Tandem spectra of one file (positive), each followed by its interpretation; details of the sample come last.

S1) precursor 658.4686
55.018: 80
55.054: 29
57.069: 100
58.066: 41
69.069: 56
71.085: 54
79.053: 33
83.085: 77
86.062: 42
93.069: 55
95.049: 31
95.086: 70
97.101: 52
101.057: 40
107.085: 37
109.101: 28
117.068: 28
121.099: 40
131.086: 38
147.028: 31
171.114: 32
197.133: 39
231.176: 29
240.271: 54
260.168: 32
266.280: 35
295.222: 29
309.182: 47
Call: By mass alone: 131.086 C10H11+, 109.101 C8H13+, 107.085 C8H11+, 97.101 C7H13+, 95.086 C7H11+, 93.069 C7H9+, 83.085 C6H11+, 71.085 C5H11+, 69.069 C5H9+, 58.066 C3H8N+, 57.069 C4H9+, 55.054 C4H7+, 55.018 C3H3O+. Candidate ion formulas, none certain: C34H69NNaO7S+ (77% of fragment height). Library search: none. Eluted at 490 s.

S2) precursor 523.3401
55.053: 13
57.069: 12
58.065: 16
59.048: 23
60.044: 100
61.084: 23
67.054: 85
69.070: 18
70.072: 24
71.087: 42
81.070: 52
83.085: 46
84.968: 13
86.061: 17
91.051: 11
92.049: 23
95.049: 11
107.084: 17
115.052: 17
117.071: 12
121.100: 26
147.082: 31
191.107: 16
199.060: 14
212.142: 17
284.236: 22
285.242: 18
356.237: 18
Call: By mass alone: 121.100 C9H13+, 107.084 C8H11+, 95.049 C6H7O+, 92.049 C6H6N+, 83.085 C6H11+, 81.070 C6H9+, 69.070 C5H9+, 67.054 C5H7+, 60.044 C2H6NO+, 58.065 C3H8N+, 57.069 C4H9+, 55.053 C4H7+. Formula: undetermined. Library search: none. Eluted at 503 s.

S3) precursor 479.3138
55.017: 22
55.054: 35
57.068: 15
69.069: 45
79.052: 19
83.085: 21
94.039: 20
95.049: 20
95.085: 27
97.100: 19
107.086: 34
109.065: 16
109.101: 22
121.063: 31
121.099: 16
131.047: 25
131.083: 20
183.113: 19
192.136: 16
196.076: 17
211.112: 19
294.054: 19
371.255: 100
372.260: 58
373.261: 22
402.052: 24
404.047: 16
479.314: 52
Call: By mass alone: 109.101 C8H13+, 109.065 C7H9O+, 107.086 C8H11+, 97.100 C7H13+, 95.085 C7H11+, 95.049 C6H7O+, 94.039 C4H4N3+, 83.085 C6H11+, 69.069 C5H9+, 55.054 C4H7+, 55.017 C3H3O+. Formula: undetermined. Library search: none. Eluted at 492 s.

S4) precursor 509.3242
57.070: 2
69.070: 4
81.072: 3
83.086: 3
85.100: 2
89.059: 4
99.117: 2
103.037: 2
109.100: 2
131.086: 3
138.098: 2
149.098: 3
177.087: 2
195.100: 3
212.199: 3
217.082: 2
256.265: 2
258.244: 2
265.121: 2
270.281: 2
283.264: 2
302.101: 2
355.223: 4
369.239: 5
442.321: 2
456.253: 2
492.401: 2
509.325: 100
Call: Ion formula probably C30H46NaO5+. Eluted at 500 s.

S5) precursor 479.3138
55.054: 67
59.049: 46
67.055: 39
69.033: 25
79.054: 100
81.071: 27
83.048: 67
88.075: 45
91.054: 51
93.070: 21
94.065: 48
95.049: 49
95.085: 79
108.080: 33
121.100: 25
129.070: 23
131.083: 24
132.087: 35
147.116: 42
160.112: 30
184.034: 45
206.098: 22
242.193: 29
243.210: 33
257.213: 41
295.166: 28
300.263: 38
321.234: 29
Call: By mass alone: 160.112 C11H14N+, 147.116 C11H15+, 129.070 C10H9+, 108.080 C7H10N+, 95.085 C7H11+, 94.065 C6H8N+, 93.070 C7H9+, 91.054 C7H7+, 88.075 C4H10NO+, 79.054 C6H7+, 67.055 C5H7+, 59.049 C3H7O+, 55.054 C4H7+. Formula: undetermined. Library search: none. Eluted at 493 s.

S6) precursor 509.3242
57.070: 34 = C4H9+
60.044: 10
67.055: 8 = C5H7+
69.070: 14 = C5H9+
71.086: 24 = C5H11+
81.068: 18
83.085: 10 = C6H11+
85.065: 10 = C5H9O+
88.076: 8
93.070: 11 = C7H9+
95.086: 11 = C7H11+
107.084: 12
147.115: 10
177.089: 9 = C9H14NaO2+
179.131: 9
215.087: 7
256.265: 11
268.165: 9
283.262: 25 = C18H35O2+
324.233: 9
355.224: 100 = C21H32NaO3+
356.228: 17
357.232: 10
369.316: 9 = C26H41O+
370.240: 10
464.291: 7
484.414: 15
509.322: 64 = precursor
Call: Ion formula probably C30H46NaO5+. Eluted at 498 s.

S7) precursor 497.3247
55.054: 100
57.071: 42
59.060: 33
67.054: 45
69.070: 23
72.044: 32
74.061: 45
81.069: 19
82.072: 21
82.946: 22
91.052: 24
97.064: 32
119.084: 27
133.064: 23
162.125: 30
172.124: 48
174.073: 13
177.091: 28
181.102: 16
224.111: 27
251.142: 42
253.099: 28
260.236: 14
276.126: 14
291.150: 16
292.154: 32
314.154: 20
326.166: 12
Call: By mass alone: 81.069 C6H9+, 74.061 C3H8NO+, 72.044 C3H6NO+, 69.070 C5H9+, 67.054 C5H7+, 59.060 C2H7N2+, 55.054 C4H7+. Formula: undetermined. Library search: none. Eluted at 488 s.

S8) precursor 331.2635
55.054: 100 = C4H7+
57.070: 74 = C4H9+
58.075: 11
67.054: 37 = C5H7+
69.070: 65 = C5H9+
71.086: 14 = C5H11+
77.038: 17 = C6H5+
79.053: 20 = C6H7+
81.069: 33 = C6H9+
83.086: 16 = C6H11+
85.100: 12 = C6H13+
91.054: 45 = C7H7+
93.070: 29 = C7H9+
95.085: 76 = C7H11+
103.054: 18 = C8H7+
105.069: 31 = C8H9+
107.086: 21
117.069: 34 = C9H9+
119.085: 15 = C9H11+
121.065: 16 = C8H9O+
121.100: 11 = C9H13+
131.085: 18 = C10H11+
133.064: 12 = C9H9O+
133.101: 14 = C10H13+
144.092: 11 = C11H12+•
145.065: 18 = C10H9O+
145.101: 54 = C11H13+
159.117: 10 = C12H15+
Call: Likely formula C22H34O2 ([M+H]+, ion C22H35O2+). Eluted at 496 s.

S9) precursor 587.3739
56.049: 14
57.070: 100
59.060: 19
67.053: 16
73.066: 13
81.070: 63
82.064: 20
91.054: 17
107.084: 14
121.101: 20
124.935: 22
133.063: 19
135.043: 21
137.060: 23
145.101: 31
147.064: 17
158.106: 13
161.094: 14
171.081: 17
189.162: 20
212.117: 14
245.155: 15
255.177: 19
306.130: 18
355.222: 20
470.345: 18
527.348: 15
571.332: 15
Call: By mass alone: 145.101 C11H13+, 137.060 C8H9O2+, 121.101 C9H13+, 91.054 C7H7+, 81.070 C6H9+, 67.053 C5H7+, 59.060 C2H7N2+, 57.070 C4H9+, 56.049 C3H6N+. Formula: undetermined. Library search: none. Eluted at 503 s.

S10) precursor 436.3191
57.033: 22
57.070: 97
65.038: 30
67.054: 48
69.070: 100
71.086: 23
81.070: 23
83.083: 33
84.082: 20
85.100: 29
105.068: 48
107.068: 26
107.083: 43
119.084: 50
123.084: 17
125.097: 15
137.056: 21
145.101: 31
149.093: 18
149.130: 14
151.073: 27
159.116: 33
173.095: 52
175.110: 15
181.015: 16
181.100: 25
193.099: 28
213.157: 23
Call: By mass alone: 159.116 C12H15+, 145.101 C11H13+, 125.097 C8H13O+, 85.100 C6H13+, 81.070 C6H9+, 69.070 C5H9+, 67.054 C5H7+, 65.038 C5H5+, 57.070 C4H9+, 57.033 C3H5O+. Formula: undetermined. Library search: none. Eluted at 484 s.

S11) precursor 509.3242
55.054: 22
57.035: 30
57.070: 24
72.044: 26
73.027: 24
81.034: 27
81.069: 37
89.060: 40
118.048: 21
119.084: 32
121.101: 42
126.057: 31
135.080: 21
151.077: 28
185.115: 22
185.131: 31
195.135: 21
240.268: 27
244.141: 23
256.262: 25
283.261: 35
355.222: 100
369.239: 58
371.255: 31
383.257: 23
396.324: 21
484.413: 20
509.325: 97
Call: By mass alone: 121.101 C9H13+, 89.060 C4H9O2+, 81.069 C6H9+, 81.034 C5H5O+, 72.044 C3H6NO+, 57.070 C4H9+, 55.054 C4H7+. Formula: undetermined. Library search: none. Eluted at 500 s.

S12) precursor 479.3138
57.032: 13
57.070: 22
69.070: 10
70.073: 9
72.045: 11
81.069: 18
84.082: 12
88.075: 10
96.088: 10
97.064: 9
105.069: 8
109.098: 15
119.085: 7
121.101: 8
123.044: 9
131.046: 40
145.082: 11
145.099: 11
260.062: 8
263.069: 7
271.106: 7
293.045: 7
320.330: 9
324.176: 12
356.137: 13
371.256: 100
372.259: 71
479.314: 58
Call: By mass alone: 121.101 C9H13+, 119.085 C9H11+, 105.069 C8H9+, 88.075 C4H10NO+, 81.069 C6H9+, 69.070 C5H9+, 57.070 C4H9+, 57.032 C3H5O+. Formula: undetermined. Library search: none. Eluted at 493 s.

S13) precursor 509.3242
57.070: 29 = C4H9+
60.045: 29
67.054: 27 = C5H7+
69.070: 74 = C5H9+
71.087: 44
81.069: 25 = C6H9+
83.084: 45
106.065: 27
109.101: 34 = C8H13+
112.085: 23
120.088: 23
139.110: 26
149.094: 19 = C8H14NaO+
149.133: 26
163.074: 27 = C10H11O2+
171.136: 19
193.158: 26 = C13H21O+
230.152: 21
256.264: 35
283.264: 72 = C18H35O2+
352.224: 19 = C20H32O5+•
355.226: 100 = C23H31O3+
356.229: 85
369.241: 36
463.278: 25 = C28H40NaO4+ loss of C2H6O
484.406: 20
494.399: 20
509.323: 92 = precursor
Call: Ion formula probably C30H46NaO5+. A better scan would help confirm this. Eluted at 499 s.

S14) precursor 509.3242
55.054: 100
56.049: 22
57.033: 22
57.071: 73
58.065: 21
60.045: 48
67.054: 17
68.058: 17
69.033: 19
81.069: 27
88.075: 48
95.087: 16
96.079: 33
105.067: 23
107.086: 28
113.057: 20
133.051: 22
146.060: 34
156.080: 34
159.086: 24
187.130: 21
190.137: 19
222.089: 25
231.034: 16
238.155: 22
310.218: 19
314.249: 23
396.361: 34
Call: Ion formula probably C30H46NaO5+. A better scan would help confirm this. Eluted at 499 s.

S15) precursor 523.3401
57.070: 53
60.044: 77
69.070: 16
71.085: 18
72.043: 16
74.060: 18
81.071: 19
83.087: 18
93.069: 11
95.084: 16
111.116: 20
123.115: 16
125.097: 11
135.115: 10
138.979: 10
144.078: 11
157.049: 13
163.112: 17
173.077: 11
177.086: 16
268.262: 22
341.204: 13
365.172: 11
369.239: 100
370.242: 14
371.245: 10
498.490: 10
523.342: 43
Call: By mass alone: 95.084 C7H11+, 93.069 C7H9+, 74.060 C3H8NO+, 71.085 C5H11+, 69.070 C5H9+, 60.044 C2H6NO+, 57.070 C4H9+. Formula: undetermined. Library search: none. Eluted at 503 s.

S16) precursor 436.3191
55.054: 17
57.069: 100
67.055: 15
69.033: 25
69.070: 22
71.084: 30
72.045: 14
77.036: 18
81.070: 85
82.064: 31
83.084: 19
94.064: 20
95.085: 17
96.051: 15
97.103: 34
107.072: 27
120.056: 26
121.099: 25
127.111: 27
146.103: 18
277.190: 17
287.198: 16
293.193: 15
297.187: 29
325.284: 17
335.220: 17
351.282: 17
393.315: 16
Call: By mass alone: 95.085 C7H11+, 82.064 C5H8N+, 81.070 C6H9+, 72.045 C3H6NO+, 69.070 C5H9+, 67.055 C5H7+, 57.069 C4H9+, 55.054 C4H7+. Formula: undetermined. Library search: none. Eluted at 487 s.

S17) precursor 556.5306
57.070: 2 = C4H9+
60.044: 18 = C2H6NO+
74.059: 1 = C3H8NO+
97.100: 1
107.085: 1
133.101: 1
149.093: 1
149.130: 1
153.090: 1
207.135: 1
262.255: 1
263.234: 1
280.261: 4 = C18H34NO+
284.294: 32 = C18H38NO+
285.299: 7
296.292: 1
298.273: 6 = C18H36NO2+
298.310: 2 = C19H40NO+
299.277: 2
299.313: 1
316.284: 5 = C18H38NO3+
317.289: 2
362.159: 1
520.509: 2 = C34H66NO2+ loss of 2 H2O
521.507: 1
538.518: 5 = C34H68NO3+ loss of H2O
539.522: 1
556.531: 100 = precursor
Call: Likely the lipid Cer 34:0;O3 (C34H69NO4, [M+H]+). Eluted at 490 s.

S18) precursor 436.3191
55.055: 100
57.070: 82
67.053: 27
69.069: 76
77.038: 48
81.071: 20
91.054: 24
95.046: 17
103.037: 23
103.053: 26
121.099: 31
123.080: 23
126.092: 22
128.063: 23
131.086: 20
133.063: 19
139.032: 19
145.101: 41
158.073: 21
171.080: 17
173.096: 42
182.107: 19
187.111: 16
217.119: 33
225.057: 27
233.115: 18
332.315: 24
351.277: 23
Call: By mass alone: 145.101 C11H13+, 131.086 C10H11+, 126.092 C7H12NO+, 123.080 C8H11O+, 91.054 C7H7+, 77.038 C6H5+, 69.069 C5H9+, 67.053 C5H7+, 57.070 C4H9+, 55.055 C4H7+. Formula: undetermined. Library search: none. Eluted at 484 s.

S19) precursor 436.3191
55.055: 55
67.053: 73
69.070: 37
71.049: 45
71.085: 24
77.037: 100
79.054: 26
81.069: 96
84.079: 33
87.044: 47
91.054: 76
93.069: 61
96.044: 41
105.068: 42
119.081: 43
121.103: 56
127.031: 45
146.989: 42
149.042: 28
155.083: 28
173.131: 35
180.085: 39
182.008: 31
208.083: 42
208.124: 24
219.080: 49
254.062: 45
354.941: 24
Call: By mass alone: 173.131 C13H17+, 119.081 C4H11N2O2+, 96.044 C5H6NO+, 93.069 C7H9+, 91.054 C7H7+, 87.044 C4H7O2+, 81.069 C6H9+, 79.054 C6H7+, 71.085 C5H11+, 71.049 C4H7O+, 69.070 C5H9+, 67.053 C5H7+, 55.055 C4H7+. Formula: undetermined. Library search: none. Eluted at 487 s.

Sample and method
Source: Tunicata
Instrument: 6545 Q-TOF LC/MS
Preparation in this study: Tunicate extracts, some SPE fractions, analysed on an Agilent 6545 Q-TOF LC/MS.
Material: tunicate
Method: Agilent 6545 Q-TOF LC/MS
Data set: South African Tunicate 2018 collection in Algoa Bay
